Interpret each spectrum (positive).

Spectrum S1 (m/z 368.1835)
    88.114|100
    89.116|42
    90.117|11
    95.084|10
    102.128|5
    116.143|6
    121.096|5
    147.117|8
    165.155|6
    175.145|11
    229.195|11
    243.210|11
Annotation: By mass alone: 147.117 C11H15+, 121.096 C4H13N2O2+, 116.143 C7H18N+, 102.128 C6H16N+. No formula scored well. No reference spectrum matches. Elutes at 10.9 min.

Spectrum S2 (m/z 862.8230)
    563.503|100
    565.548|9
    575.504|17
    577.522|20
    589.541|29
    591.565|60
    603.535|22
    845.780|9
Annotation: Tentative composition C55H108NO5+. (p = 0.53). Elutes at 11.0 min.

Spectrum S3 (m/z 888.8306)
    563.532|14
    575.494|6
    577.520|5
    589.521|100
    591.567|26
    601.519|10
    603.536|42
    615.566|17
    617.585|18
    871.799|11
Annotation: Ion C57H110NO5+, likely [M+NH4]+ of C57H106O5; structure open. A better scan would help confirm this. (p = 0.74). Elutes at 11.0 min.

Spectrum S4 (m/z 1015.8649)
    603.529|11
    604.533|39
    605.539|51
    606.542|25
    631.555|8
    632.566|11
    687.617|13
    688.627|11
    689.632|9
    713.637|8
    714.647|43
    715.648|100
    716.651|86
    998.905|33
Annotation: Tentative composition C65H116NaO6+. This ion alone may not settle the call. Elutes at 11.3 min.

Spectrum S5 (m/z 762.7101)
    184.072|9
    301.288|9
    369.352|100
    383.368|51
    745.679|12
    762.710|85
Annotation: A weak lead: CE 25:3, C52H88O2, [M+NH4]+. (p = 0.92). Elutes at 11.5 min.

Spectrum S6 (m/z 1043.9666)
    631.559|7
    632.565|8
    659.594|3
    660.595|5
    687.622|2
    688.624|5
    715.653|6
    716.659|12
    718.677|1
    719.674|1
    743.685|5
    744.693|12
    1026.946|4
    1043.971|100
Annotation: Tentative composition C66H127N2O6+. This ion alone may not settle the call. (p = 0.79). Elutes at 11.7 min.

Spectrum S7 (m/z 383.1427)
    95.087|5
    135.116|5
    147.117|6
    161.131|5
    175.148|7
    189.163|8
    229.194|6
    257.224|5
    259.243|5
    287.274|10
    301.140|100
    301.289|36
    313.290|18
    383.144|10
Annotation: Tentative composition C20H24NaO6+. (p = 0.62). Elutes at 11.8 min.

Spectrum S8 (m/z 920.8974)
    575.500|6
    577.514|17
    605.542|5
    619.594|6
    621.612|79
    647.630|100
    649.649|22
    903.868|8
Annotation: No formula scored well. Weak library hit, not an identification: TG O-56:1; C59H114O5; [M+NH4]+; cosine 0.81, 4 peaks. Elutes at 11.8 min.

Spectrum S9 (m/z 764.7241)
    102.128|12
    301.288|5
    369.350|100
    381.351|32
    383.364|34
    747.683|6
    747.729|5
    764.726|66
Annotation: [M+NH4]+ of C52H90O2; probably SE 28:1/24:2, CCCCCC=CCC=CCCCCCCCCCCCCCC(=O)OC1CCC2(C)C(=CCC3C2CCC2(C)C(C(C)CCC(C)C(C)C)CCC32)C1 or a near isomer. (p = 0.81). Elutes at 11.8 min.
Structure candidates for C52H90O2 [M+NH4]+, most likely first: SE 28:1/24:2, CCCCCC=CCC=CCCCCCCCCCCCCCC(=O)OC1CCC2(C)C(=CCC3C2CCC2(C)C(C(C)CCC(C)C(C)C)CCC32)C1 0.36; other 0.64

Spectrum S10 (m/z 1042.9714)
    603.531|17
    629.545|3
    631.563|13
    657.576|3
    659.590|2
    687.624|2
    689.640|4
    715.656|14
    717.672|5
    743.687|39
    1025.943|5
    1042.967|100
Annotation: Mass differences fit NH3 to 1025.943. Tentative composition C67H128NO6+. Elutes at 11.9 min.

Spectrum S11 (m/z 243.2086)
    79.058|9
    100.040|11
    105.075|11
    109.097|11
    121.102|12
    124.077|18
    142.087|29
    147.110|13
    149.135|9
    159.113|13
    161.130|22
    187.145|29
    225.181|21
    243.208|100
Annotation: Mass differences fit C4H8 to 187.145. By mass alone: 142.087 C7H12NO2+, 100.040 C4H6NO2+. No formula scored well. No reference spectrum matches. Elutes at 12.0 min.

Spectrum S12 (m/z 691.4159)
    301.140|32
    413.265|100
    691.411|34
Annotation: Tentative composition C40H60NaO8+. A better scan would help confirm this. (p = 0.86). Elutes at 12.1 min.

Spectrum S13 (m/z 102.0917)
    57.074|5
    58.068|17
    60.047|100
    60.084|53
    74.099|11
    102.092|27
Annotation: Tentative composition C5H12NO+. Elutes at 12.1 min.

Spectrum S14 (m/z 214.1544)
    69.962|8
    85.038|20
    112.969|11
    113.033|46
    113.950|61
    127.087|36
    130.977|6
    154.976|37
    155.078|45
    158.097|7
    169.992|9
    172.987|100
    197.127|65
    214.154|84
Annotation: Mass differences fit NH3 to 197.127. Tentative composition C10H20N3O2+. The call may need more than this one scan. Much of the strong signal is not assigned to this ion. Elutes at 12.1 min.

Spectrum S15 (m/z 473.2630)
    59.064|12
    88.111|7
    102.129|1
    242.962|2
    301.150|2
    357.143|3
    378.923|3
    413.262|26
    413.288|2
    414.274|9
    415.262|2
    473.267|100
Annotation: By mass alone: 102.129 C6H16N+, 88.111 C5H14N+. No formula scored well. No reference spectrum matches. Elutes at 12.1 min.

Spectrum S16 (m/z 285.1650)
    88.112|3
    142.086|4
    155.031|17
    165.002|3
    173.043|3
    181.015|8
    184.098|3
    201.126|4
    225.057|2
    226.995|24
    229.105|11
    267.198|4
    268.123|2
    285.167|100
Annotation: By mass alone: 142.086 C7H12NO2+, 88.112 C5H14N+. No formula scored well. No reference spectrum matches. Elutes at 12.3 min.

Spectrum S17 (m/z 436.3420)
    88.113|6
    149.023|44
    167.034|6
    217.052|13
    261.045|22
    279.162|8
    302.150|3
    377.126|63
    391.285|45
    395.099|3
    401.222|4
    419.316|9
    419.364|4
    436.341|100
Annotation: Mass differences fit NH3 to 419.316, C2H7N to 391.285. No formula scored well. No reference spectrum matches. Elutes at 12.4 min.

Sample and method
Source: Homo sapiens
Treatment: oleic acid 200 uM
Material: cultured hepatoma cells
Medium: delipidated serum DMEM
Time: 24 h
Genotype: empty vector control
Method: positive mode QTOF lipidomics
Strain: HuH-7 Lok
Dataset: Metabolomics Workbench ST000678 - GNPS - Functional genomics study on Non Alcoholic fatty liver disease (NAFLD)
